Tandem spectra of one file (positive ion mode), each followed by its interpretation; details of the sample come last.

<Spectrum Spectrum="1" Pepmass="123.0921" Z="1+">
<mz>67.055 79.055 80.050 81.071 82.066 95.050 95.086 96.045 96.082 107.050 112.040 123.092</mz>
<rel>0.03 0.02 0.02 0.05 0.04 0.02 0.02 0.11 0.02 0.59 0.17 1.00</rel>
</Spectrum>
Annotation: Ion formula probably C7H11N2+. This spectrum alone may not be enough to confirm it. It comes off at 357 s.

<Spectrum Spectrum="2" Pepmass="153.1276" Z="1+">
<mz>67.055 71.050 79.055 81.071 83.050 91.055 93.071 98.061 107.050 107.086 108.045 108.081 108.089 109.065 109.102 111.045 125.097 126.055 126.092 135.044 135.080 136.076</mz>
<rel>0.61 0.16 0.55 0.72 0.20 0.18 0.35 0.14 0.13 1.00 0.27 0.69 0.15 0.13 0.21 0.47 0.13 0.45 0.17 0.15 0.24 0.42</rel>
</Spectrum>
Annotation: Losses from the precursor: C2H4 to 125.097, C2H6O to 107.086. Low-mass fragments fit 125.097 C8H13O+, 109.102 C8H13+, 109.065 C7H9O+, 108.081 C7H10N+, 107.086 C8H11+, 93.071 C7H9+, 83.050 C5H7O+, 81.071 C6H9+, 79.055 C6H7+. It comes off at 357 s.

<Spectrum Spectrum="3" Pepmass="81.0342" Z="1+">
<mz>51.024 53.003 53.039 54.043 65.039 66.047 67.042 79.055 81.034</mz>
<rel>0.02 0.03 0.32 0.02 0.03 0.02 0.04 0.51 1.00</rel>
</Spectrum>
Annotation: Losses from the precursor: CO to 53.039. It comes off at 358 s.

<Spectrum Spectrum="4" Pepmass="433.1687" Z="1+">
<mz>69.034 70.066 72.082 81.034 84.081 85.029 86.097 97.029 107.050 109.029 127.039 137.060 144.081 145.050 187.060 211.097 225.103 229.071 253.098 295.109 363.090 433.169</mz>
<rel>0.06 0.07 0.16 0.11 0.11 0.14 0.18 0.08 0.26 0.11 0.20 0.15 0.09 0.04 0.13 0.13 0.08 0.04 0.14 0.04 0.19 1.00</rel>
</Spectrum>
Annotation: Low-mass fragments fit 145.050 C6H9O4+, 127.039 C6H7O3+, 109.029 C6H5O2+, 107.050 C7H7O+, 97.029 C5H5O2+, 86.097 C5H12N+, 85.029 C4H5O2+, 84.081 C5H10N+, 81.034 C5H5O+, 72.082 C4H10N+, 70.066 C4H8N+. Possible markers: 86.097 (leucine or isoleucine immonium), 84.081 (lysine or pipecolate immonium), 70.066 (proline immonium). It comes off at 360 s.

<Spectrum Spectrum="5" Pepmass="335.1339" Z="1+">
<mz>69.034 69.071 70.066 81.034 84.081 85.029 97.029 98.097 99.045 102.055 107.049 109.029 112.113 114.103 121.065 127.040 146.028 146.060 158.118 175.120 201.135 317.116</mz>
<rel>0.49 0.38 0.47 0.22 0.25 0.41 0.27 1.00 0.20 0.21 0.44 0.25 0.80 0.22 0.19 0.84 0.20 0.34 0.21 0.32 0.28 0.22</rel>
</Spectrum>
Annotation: Low-mass fragments fit 158.118 C8H16NO2+, 127.040 C6H7O3+, 121.065 C8H9O+, 114.103 C5H12N3+, 112.113 C7H14N+, 109.029 C6H5O2+, 107.049 C7H7O+, 102.055 C4H8NO2+, 99.045 C5H7O2+, 98.097 C6H12N+, 97.029 C5H5O2+, 85.029 C4H5O2+, 84.081 C5H10N+, 81.034 C5H5O+. Possible markers: 84.081 (lysine or pipecolate immonium). It comes off at 361 s.

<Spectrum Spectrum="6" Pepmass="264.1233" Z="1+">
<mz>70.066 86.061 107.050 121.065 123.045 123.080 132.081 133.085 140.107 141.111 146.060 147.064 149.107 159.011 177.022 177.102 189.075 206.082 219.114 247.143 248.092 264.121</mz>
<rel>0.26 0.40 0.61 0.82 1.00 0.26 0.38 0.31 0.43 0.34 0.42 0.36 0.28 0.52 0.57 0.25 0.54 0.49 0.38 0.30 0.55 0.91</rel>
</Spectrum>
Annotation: Losses from the precursor: C5H8O4 to 132.081. Low-mass fragments fit 140.107 C8H14NO+, 132.081 C9H10N+, 123.045 C7H7O2+, 121.065 C8H9O+, 107.050 C7H7O+, 86.061 C4H8NO+, 70.066 C4H8N+. Possible markers: 70.066 (proline immonium). Formula candidates: C14H18NO4+ (43% of fragment height). It comes off at 361 s.

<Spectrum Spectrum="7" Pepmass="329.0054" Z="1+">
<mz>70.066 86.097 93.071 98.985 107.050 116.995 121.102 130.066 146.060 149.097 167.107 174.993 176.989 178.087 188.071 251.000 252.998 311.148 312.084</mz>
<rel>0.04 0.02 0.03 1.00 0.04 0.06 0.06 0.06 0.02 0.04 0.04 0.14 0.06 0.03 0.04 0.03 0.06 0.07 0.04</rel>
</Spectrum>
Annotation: Low-mass fragments fit 121.102 C9H13+. It comes off at 362 s.

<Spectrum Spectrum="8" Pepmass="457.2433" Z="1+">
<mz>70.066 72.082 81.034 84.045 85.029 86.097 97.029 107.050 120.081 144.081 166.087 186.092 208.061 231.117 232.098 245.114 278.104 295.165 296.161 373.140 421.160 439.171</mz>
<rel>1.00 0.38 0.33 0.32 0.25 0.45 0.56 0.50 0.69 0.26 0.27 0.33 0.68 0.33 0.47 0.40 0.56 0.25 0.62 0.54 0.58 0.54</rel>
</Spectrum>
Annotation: Low-mass fragments fit 120.081 C8H10N+, 107.050 C7H7O+, 97.029 C5H5O2+, 86.097 C5H12N+, 85.029 C4H5O2+, 84.045 C4H6NO+, 81.034 C5H5O+, 72.082 C4H10N+. Possible markers: 120.081 (phenylalanine immonium), 86.097 (leucine or isoleucine immonium), 84.045 (glutamate or glutamine fragment). It comes off at 362 s.

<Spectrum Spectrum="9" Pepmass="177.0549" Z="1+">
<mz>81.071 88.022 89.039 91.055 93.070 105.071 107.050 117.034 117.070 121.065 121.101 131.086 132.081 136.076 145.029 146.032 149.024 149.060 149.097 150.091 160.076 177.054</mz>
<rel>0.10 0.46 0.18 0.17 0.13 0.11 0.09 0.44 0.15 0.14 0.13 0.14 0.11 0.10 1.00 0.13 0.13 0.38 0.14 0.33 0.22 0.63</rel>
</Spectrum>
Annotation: Likely formula C10H8O3 ([M+H]+, ion C10H9O3+). Estimated probability 0.78. It comes off at 364 s.
Peak assignments: 89.039: C7H5+ loss of C3H4O3; 91.055: C7H7+ loss of C3H2O3; 93.070: C7H9+ loss of C3O3; 105.071: C8H9+ loss of C2O3; 107.050: C7H7O+ loss of C3H2O2; 117.034: C8H5O+ loss of C2H4O2; 121.065: C8H9O+ loss of C2O2; 145.029: C9H5O2+ loss of CH4O; 149.024: C8H5O3+ loss of C2H4; 149.060: C9H9O2+ loss of CO; 177.054: precursor

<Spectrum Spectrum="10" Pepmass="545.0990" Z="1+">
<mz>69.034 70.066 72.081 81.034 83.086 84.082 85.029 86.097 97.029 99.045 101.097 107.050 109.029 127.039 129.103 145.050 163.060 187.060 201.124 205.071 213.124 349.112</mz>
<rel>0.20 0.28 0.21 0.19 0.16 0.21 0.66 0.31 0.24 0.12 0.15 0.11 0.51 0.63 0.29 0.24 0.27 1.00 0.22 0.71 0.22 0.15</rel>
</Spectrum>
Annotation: Low-mass fragments fit 145.050 C6H9O4+, 129.103 C6H13N2O+, 127.039 C6H7O3+, 109.029 C6H5O2+, 107.050 C7H7O+, 101.097 C6H13O+, 99.045 C5H7O2+, 97.029 C5H5O2+, 86.097 C5H12N+, 85.029 C4H5O2+, 84.082 C5H10N+, 83.086 C6H11+, 81.034 C5H5O+, 72.081 C4H10N+, 69.034 C4H5O+. Possible markers: 86.097 (leucine or isoleucine immonium), 84.082 (lysine or pipecolate immonium). It comes off at 364 s.

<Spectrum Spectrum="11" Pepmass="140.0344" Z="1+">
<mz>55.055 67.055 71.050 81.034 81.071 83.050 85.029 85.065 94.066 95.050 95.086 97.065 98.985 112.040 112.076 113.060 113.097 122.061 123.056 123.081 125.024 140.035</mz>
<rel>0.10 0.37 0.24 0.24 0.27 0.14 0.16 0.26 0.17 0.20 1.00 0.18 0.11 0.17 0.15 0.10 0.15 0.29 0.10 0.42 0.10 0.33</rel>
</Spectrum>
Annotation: Composition C6H6NO3+; not identified further. May be an in-source fragment. Some main peaks are unassigned, so the spectrum may be mixed. It comes off at 364 s.

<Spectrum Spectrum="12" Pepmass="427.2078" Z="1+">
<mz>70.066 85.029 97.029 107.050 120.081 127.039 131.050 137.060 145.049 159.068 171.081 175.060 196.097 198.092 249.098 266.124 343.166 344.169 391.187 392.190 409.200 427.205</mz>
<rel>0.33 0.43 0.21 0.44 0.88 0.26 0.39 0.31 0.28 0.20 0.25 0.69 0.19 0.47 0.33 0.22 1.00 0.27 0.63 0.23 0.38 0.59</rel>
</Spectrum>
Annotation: Losses from the precursor: H2O to 409.200, 2 H2O to 391.187. Low-mass fragments fit 127.039 C6H7O3+, 120.081 C8H10N+, 107.050 C7H7O+, 97.029 C5H5O2+. Possible markers: 120.081 (phenylalanine immonium). It comes off at 365 s.

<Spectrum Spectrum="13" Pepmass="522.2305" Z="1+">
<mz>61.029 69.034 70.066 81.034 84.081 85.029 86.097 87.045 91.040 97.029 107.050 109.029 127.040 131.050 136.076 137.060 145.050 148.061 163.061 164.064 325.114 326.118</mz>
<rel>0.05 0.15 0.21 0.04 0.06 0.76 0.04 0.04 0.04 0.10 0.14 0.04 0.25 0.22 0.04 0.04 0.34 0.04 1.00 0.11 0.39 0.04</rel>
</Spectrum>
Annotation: Low-mass fragments fit 163.061 C6H11O5+, 127.040 C6H7O3+, 107.050 C7H7O+, 97.029 C5H5O2+, 85.029 C4H5O2+, 84.081 C5H10N+, 69.034 C4H5O+. Possible markers: 163.061 (hexose oxonium). It comes off at 365 s.

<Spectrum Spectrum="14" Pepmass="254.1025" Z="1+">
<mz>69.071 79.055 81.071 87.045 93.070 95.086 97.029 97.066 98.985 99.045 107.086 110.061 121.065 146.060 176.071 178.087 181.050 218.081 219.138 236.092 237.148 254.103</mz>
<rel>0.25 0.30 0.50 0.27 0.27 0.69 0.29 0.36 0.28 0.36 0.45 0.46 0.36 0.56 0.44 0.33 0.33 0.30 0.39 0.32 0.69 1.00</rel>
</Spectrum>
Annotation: Ion formula probably C12H16NO5+. Estimated probability 0.88. It comes off at 368 s.
Peak assignments: 69.071: C5H9+; 79.055: C6H7+; 81.071: C6H9+; 87.045: C4H7O2+; 93.070: C7H9+; 95.086: C7H11+; 97.029: C5H5O2+; 97.066: C6H9O+; 99.045: C5H7O2+; 107.086: C8H11+; 110.061: C6H8NO+; 121.065: C8H9O+; 146.060: C9H8NO+; 176.071: C10H10NO2+ loss of C2H6O3; 178.087: C10H12NO2+ loss of C2H4O3; 181.050: C9H9O4+ loss of C3H7NO; 218.081: C12H12NO3+ loss of 2 H2O; 236.092: C12H14NO4+ loss of H2O; 254.103: precursor

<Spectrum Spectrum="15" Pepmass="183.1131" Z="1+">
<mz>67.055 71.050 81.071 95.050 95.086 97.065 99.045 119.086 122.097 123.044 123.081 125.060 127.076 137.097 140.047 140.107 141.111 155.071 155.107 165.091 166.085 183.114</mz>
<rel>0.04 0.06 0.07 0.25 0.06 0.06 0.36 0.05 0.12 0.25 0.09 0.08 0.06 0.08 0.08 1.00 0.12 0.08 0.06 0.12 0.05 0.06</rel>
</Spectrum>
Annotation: Likely formula C9H14N2O2 ([M+H]+, ion C9H15N2O2+). Estimated probability 0.77. It comes off at 369 s.
Peak assignments: 67.055: C5H7+; 71.050: C4H7O+; 81.071: C6H9+; 95.050: C6H7O+ loss of C3H8N2O; 95.086: C7H11+ loss of C2H4N2O2; 97.065: C6H9O+ loss of C3H6N2O; 99.045: C5H7O2+ loss of C4H8N2; 122.097: C8H12N+ loss of CH3NO2; 123.044: C7H7O2+ loss of C2H8N2; 123.081: C8H11O+ loss of CH4N2O; 125.060: C7H9O2+ loss of C2H6N2; 127.076: C7H11O2+ loss of C2H4N2; 140.107: C8H14NO+ loss of HNCO; 183.114: precursor

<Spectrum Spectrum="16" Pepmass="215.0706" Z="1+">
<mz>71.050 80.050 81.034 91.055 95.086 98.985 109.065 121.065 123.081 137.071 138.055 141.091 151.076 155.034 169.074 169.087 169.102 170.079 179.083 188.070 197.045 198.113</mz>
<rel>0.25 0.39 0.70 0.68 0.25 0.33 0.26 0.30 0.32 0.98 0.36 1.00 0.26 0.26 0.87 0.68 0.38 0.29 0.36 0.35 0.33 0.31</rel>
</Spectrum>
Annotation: Low-mass fragments fit 141.091 C8H13O2+, 138.055 C7H8NO2+, 137.071 C7H9N2O+, 121.065 C8H9O+, 109.065 C7H9O+, 91.055 C7H7+, 81.034 C5H5O+, 80.050 C5H6N+. Possible markers: 91.055 (benzyl or tropylium). It comes off at 373 s.

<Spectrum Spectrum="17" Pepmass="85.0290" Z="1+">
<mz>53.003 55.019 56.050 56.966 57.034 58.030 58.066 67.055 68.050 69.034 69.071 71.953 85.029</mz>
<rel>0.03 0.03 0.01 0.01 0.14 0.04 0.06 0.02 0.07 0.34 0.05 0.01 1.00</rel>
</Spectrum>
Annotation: Ion formula probably C4H5O2+. It comes off at 376 s.

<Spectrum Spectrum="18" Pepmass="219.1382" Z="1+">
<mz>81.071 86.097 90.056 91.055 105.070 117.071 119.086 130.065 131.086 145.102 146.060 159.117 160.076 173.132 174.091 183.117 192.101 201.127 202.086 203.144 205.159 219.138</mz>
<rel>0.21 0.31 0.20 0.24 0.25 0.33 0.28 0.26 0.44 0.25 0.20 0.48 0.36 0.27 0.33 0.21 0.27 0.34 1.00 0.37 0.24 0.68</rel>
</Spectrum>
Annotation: Losses from the precursor: H2O to 201.127, 2 H2O to 183.117, CH2O2 to 173.132, C2H4O2 to 159.117. Low-mass fragments fit 159.117 C12H15+, 145.102 C11H13+, 131.086 C10H11+, 119.086 C9H11+, 117.071 C9H9+, 105.070 C8H9+, 91.055 C7H7+, 86.097 C5H12N+, 81.071 C6H9+. Possible markers: 91.055 (benzyl or tropylium). It comes off at 377 s.

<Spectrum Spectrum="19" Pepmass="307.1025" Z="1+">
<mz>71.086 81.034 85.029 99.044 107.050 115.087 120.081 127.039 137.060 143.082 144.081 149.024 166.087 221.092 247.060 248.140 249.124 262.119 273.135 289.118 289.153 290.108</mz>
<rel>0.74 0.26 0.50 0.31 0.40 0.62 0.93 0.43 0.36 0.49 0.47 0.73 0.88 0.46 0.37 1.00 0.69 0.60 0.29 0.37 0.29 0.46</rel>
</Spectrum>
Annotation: Losses from the precursor: C6H12O6 to 127.039. Low-mass fragments fit 143.082 C6H11N2O2+, 127.039 C6H7O3+, 120.081 C8H10N+, 115.087 C5H11N2O+, 107.050 C7H7O+, 99.044 C5H7O2+, 85.029 C4H5O2+, 81.034 C5H5O+. Possible markers: 120.081 (phenylalanine immonium). It comes off at 380 s.

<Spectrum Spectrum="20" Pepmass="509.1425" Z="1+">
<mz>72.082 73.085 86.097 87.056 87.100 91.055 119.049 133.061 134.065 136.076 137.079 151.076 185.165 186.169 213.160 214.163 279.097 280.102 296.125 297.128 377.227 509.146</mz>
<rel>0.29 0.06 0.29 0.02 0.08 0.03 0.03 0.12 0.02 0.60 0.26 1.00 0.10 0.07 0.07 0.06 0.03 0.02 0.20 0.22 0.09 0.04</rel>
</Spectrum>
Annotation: Low-mass fragments fit 136.076 C8H10NO+, 86.097 C5H12N+, 72.082 C4H10N+. Possible markers: 136.076 (tyrosine immonium), 86.097 (leucine or isoleucine immonium). It comes off at 380 s.

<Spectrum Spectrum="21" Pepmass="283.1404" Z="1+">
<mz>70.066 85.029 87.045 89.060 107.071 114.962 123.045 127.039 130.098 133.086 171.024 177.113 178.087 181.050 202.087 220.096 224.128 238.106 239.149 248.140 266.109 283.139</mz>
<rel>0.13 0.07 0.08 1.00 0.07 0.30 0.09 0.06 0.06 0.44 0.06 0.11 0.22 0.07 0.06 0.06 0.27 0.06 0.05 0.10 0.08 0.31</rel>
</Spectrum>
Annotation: Low-mass fragments fit 133.086 C6H13O3+, 130.098 C5H12N3O+, 107.071 C4H11O3+, 89.060 C4H9O2+, 87.045 C4H7O2+. Possible markers: 133.086 (polyethylene glycol unit), 89.060 (polyethylene glycol unit). It comes off at 381 s.

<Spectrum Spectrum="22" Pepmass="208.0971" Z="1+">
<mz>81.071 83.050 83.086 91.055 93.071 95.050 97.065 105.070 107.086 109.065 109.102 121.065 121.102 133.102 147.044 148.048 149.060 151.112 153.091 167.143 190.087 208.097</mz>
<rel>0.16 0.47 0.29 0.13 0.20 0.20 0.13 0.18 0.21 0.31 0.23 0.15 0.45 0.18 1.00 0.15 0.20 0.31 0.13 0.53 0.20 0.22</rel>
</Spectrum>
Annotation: Likely formula C11H13NO3 ([M+H]+, ion C11H14NO3+). Estimated probability 0.71. It comes off at 384 s.
Possible structures for C11H13NO3 [M+H]+ (probability): NCCOC(=O)C=Cc1ccc(O)cc1 (26%); not listed (74%)
Peak assignments: 81.071: C6H9+; 83.050: C5H7O+; 83.086: C6H11+; 91.055: C7H7+; 93.071: C7H9+; 95.050: C6H7O+; 97.065: C6H9O+; 105.070: C8H9+; 107.086: C8H11+; 109.065: C7H9O+ loss of C4H5NO2; 109.102: C8H13+ loss of C3HNO3; 121.065: C8H9O+ loss of C3H5NO2; 121.102: C9H13+ loss of C2HNO3; 133.102: C10H13+ loss of CHNO3; 147.044: C9H7O2+ loss of C2H7NO; 149.060: C9H9O2+ loss of C2H5NO; 153.091: C9H13O2+ loss of C2HNO; 190.087: C11H12NO2+ loss of H2O; 208.097: precursor

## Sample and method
Species: Cyrtopodium glutiniferum
Instrument: Q Exactive Plus
Preparation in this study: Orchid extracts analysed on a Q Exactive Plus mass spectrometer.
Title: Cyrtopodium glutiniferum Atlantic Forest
